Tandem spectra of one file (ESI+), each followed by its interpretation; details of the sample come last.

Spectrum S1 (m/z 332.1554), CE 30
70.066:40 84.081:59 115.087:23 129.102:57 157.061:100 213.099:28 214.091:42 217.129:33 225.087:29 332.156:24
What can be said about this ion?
By mass alone: 157.061 C6H9N2O3+, 115.087 C5H11N2O+, 84.081 C5H10N+, 70.066 C4H8N+. Possible markers: 84.081 (lysine or pipecolate immonium), 70.066 (proline immonium). Observed at 597 s.

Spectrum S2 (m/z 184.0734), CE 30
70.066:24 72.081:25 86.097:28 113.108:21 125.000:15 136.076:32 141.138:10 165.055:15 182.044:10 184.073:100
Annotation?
Tentative composition C5H15NO4P+. Observed at 597 s.

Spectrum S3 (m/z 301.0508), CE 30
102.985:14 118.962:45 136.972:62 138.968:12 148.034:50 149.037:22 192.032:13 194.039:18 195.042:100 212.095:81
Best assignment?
No confident match or formula. Observed at 598 s.

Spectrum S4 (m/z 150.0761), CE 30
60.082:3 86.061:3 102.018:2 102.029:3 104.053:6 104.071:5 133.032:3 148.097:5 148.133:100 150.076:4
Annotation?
The ion is C5H12NO4+. Some main peaks are unassigned, so the spectrum may be mixed. Observed at 599 s.

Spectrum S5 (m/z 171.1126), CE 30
81.045:12[C4H5N2+ (C4H10O2 lost)] 86.006:23 98.024:13[C4H4NO2+ (C4H11N lost)] 98.985:9 109.065:10[C7H9O+ (CH6N2O lost)] 114.001:35 125.107:14[C7H13N2+ (CH2O2 lost)] 126.066:28 127.050:27[C5H7N2O2+ (C3H8 lost)] 171.113:100[C8H15N2O2+ precursor]
Best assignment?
Likely formula C8H14N2O2 ([M+H]+, ion C8H15N2O2+). Observed at 599 s.
Ranked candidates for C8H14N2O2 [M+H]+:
2-methyl-5-propan-2-yl-2,5-dihydropyrazine-3,6-diol, CC1N=C(O)C(C(C)C)N=C1O 7%
1,5-diazecane-2,6-dione, O=C1CCCCNC(=O)CCN1 3%
not listed 90%

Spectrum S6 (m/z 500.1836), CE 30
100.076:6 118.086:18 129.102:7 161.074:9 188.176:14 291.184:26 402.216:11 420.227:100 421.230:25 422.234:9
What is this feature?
Neutral losses: SO3 to 420.227. By mass alone: 118.086 C5H12NO2+, 100.076 C5H10NO+. Observed at 599 s.

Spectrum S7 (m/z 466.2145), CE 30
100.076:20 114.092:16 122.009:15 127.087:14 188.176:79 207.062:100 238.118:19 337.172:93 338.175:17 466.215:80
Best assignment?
Neutral losses: C5H7NO3 to 337.172. By mass alone: 100.076 C5H10NO+. Observed at 600 s.

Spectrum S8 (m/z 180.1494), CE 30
70.066:6[C4H8N+] 123.081:5 136.076:12 161.082:8 162.086:5 163.090:12 163.123:100[C10H15N2+ (NH3 lost)] 164.126:13 165.054:7 180.149:13[C10H18N3+ precursor]
What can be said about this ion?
Tentative composition C10H18N3+. Another ion of the same compound would help confirm this. Observed at 600 s.

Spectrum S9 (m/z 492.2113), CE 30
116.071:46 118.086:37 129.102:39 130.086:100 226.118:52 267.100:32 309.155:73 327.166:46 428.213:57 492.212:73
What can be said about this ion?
By mass alone: 118.086 C5H12NO2+, 116.071 C5H10NO2+. Formula candidates: C25H32F2N3O3S+ (100% of fragment height). Observed at 600 s.

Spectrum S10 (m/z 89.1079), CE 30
71.050:1 72.081:100[C4H10N+ (NH3 lost)] 73.085:5
Identity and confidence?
[M+H]+ of C4H12N2, probably Putrescine, NCCCCN. Likely class: Organonitrogen compounds. This scan alone may not settle the call. Observed at 601 s.
Ranked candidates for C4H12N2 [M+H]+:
Putrescine, NCCCCN 84%
not listed 16%

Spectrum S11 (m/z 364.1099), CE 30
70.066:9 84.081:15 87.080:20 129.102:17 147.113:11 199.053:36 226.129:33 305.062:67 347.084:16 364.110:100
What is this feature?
Neutral losses: NH3 to 347.084. Formula candidates: C17H16F2N3O4+ (85% of fragment height). The first would be C17H15F2N3O4 as [M+H]+. Under C17H16F2N3O4+: assigned ions: 347.084 C17H13F2N2O4+, 305.062 C16H11F2O4+, 84.081 C5H10N+, 70.066 C4H8N+. Observed at 602 s.

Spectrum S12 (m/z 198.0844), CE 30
70.066:84[C4H8N+] 72.081:43[C4H10N+] 84.045:25[C4H6NO+] 84.081:23[C5H10N+] 123.081:63 138.052:23[C5H9NNaO2+ (CH4N2O lost)] 151.983:100 153.063:23[C5H10N2NaO2+ (CH3NO lost)] 153.102:24 198.085:46[C6H13N3NaO3+ precursor]
Which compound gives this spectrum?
The ion is C6H13N3NaO3+. Likely class: Carboxylic acids and derivatives. Another ion of the same compound would help confirm this. Observed at 603 s.

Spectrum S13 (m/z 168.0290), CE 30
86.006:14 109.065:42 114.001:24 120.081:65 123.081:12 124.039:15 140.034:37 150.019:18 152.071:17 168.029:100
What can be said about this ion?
Likely formula C7H5NO4 ([M+H]+, ion C7H6NO4+). Observed at 604 s.

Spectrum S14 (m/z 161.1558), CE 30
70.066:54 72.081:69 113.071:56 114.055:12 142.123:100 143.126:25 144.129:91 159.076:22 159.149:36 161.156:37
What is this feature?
Likely formula C8H18N2O ([M+H]+, ion C8H19N2O+). Likely class: Carboximidic acids and derivatives. The selected precursor is its M+2 isotope peak. Observed at 605 s.

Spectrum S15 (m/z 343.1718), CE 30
70.066:7[C4H8N+] 153.066:6[C7H9N2O2+] 195.076:39[C9H11N2O3+] 237.098:12[C10H13N4O3+] 272.135:26[C10H18N5O4+ (C3H5NO lost)] 280.140:6[C12H18N5O3+ (CH5NO2 lost)] 284.124:29[C12H18N3O5+ (CH5N3 lost)] 285.127:5 326.145:20[C13H20N5O5+ (NH3 lost)] 343.172:100[C13H23N6O5+ precursor]
What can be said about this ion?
Tentative composition C13H23N6O5+. Observed at 605 s.

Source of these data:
Source: Mus musculus gut microbiota
MS platform: Thermo Q Exactive Orbitrap
Dose: 4 g/L
Time: 24 h
Treatment: 13C-cellulose
Material: culture medium of fecal microbiota
Method: HILIC positive mode
Sample: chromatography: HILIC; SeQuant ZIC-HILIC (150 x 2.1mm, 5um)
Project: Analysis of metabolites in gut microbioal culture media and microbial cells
